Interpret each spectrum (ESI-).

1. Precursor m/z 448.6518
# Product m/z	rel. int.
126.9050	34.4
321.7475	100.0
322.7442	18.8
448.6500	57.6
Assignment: Reads as inorganic or metal-containing ion. A better scan would help confirm this. Estimated probability 0.77. RT 44 s.

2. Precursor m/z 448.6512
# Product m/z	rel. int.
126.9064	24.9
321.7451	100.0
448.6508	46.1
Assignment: Reads as inorganic or metal-containing ion. A better scan would help confirm this. Estimated probability 0.78. RT 45 s.

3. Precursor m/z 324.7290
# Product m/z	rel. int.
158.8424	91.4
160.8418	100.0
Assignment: Reads as inorganic or metal-containing ion. A better scan would help confirm this. Estimated probability 0.78. RT 290 s.

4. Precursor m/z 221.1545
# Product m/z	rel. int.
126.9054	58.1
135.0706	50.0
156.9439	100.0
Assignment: Ion formula probably C14H21O2-. Much of the strong signal is not assigned to this ion. RT 378 s.

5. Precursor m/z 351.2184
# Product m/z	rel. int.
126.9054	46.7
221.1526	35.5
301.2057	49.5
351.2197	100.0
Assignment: Ion formula probably C20H31O5-. A better scan would help confirm this. RT 384 s.

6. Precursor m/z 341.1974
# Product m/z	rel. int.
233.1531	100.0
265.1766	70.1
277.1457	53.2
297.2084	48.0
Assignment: Mass differences fit CO2 to 297.2084. Ion formula probably C19H31O3S-. The selected precursor is its M+2 isotope peak. RT 428 s.

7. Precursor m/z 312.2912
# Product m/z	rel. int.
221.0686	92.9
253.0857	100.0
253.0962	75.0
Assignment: Ion formula probably C19H38NO2-. Much of the strong signal is not assigned to this ion. RT 679 s.

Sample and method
Organism or sample type: Asparagopsis taxiformis
MS platform: Bruker timsTOF
Preparation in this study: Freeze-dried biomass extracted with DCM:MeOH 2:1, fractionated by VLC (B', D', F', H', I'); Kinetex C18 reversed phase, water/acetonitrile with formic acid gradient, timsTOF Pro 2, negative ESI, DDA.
Sample: sampling year: 2022; material: gametophyte thalli; time: Fall; month: 10; site: Shikmona
Data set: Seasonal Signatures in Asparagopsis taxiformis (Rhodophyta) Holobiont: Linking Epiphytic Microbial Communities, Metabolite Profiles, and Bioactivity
